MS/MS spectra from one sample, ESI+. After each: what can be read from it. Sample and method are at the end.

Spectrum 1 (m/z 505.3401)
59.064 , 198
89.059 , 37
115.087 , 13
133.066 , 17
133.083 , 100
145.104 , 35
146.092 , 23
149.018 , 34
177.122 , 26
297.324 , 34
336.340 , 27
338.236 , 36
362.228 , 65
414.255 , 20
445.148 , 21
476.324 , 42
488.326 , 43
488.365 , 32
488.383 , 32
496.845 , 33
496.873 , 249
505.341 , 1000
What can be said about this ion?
Fragments with one fitting formula: 146.092 C5H12N3O2+, 115.087 C5H11N2O+. Elutes at 3.7 min.

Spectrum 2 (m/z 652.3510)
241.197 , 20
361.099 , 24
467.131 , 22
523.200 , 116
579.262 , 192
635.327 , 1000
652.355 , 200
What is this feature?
Best ion formula, uncertain: C34H56NO7P2+. (p = 0.57). Elutes at 3.8 min.
Assigned peaks: 523.200 = C26H37O7P2+; 579.262 = C30H45O7P2+ (C4H11N lost); 635.327 = C34H53O7P2+ (NH3 lost); 652.355 = C34H56NO7P2+ (precursor)

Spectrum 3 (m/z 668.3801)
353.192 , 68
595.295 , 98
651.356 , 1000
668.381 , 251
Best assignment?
Losses from the precursor: NH3 to 651.356. Elutes at 3.8 min.

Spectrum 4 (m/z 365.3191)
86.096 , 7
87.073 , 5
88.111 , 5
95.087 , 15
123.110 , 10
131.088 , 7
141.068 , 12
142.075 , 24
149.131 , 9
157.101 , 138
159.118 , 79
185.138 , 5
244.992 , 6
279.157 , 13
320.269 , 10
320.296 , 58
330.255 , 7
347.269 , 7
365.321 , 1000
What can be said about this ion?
Losses from the precursor: CH3NO to 320.296. Fragments with one fitting formula: 159.118 C12H15+, 157.101 C12H13+, 86.096 C5H12N+. Elutes at 3.8 min.

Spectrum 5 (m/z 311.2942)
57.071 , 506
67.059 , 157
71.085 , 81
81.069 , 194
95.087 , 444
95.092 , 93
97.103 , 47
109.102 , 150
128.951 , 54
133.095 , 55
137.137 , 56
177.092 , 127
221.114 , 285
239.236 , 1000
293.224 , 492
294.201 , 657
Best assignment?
Fragments with one fitting formula: 109.102 C8H13+, 81.069 C6H9+, 71.085 C5H11+, 57.071 C4H9+. Elutes at 3.9 min.

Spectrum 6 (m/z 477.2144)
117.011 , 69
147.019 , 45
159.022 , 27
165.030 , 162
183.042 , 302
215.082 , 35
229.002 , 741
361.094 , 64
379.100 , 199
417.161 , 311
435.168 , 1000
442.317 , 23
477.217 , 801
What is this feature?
Best ion formula, uncertain: C22H39O7P2+. (p = 0.74). Elutes at 4.0 min.
Assigned peaks: 229.002 = C5H11O6P2+; 417.161 = C19H31O6P2+ (C3H8O lost); 435.168 = C19H33O7P2+ (C3H6 lost); 477.217 = C22H39O7P2+ (precursor)

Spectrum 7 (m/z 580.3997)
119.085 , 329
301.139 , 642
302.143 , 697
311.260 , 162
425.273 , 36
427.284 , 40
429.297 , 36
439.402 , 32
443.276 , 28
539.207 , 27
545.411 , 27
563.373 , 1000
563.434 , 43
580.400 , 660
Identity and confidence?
Losses from the precursor: NH3 to 563.373. Fragments with one fitting formula: 119.085 C9H11+. Elutes at 4.0 min.

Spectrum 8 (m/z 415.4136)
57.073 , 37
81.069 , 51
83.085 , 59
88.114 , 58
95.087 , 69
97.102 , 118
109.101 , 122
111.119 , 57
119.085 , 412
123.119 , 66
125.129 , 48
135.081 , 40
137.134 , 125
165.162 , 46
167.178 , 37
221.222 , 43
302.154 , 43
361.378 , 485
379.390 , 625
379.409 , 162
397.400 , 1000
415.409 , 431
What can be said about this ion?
Best ion formula, uncertain: C26H55O3+. This ion alone may not settle the call. Elutes at 4.1 min.

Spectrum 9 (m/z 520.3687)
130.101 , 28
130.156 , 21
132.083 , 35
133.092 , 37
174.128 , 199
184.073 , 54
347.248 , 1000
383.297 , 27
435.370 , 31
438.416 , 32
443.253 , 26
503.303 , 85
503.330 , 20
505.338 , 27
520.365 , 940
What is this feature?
The ion is C36H46N3+. A better scan would help confirm this. (p = 0.96). Elutes at 4.1 min.
Assigned peaks: 174.128 = C12H16N+; 347.248 = C24H31N2+; 520.365 = C36H46N3+ (precursor)

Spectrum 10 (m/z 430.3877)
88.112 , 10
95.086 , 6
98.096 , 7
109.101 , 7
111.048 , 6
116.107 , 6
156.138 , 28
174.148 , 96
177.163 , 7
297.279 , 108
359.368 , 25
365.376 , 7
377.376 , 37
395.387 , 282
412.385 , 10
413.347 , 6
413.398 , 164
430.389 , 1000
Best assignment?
Best ion formula, uncertain: C25H52NO4+. A better scan would help confirm this. Elutes at 4.3 min.

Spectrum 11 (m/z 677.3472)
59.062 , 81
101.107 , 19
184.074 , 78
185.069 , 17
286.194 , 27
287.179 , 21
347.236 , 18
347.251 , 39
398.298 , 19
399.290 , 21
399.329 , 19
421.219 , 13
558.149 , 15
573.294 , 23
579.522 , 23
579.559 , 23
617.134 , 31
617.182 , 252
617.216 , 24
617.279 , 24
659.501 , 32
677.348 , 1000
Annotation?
Fragments with one fitting formula: 101.107 C5H13N2+. Elutes at 4.4 min.

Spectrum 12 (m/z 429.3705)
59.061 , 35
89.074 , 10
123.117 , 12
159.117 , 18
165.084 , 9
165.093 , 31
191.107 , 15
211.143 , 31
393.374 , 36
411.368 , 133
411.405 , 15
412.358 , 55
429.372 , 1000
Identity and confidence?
Fragments with one fitting formula: 159.117 C12H15+, 123.117 C9H15+, 59.061 C2H7N2+. Elutes at 4.5 min.

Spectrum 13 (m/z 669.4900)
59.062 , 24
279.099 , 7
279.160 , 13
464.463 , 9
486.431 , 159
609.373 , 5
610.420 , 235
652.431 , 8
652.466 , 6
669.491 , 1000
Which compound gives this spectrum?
A weak lead: SM 30:1;O2, C35H71N2O6P, [M+Na]+. (p = 0.52). Elutes at 4.5 min.
Assigned peaks: 486.431 = C32H56NO2+; 610.420 = C32H62NNaO6P+ (C3H9N lost); 669.491 = C35H71N2NaO6P+ (precursor)

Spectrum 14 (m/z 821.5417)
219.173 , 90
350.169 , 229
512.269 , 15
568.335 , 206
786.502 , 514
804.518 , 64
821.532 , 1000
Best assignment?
Losses from the precursor: NH3 to 804.518, H2O + NH3 to 786.502. Elutes at 4.6 min.

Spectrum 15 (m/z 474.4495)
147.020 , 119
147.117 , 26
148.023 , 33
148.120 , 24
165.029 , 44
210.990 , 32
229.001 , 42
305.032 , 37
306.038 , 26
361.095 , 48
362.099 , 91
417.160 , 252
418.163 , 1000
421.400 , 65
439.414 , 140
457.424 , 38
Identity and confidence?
Best ion formula, uncertain: C28H60NO4+. A better scan would help confirm this. Much of the strong signal is not assigned to this ion. Elutes at 4.6 min.

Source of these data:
Sample metadata: method: QTOF positive mode; run type: pooled QC
Title: Metabolomics Workbench ST000722 - GNPS - Metabolomics of Diapause in Aedes albopictus
Keywords: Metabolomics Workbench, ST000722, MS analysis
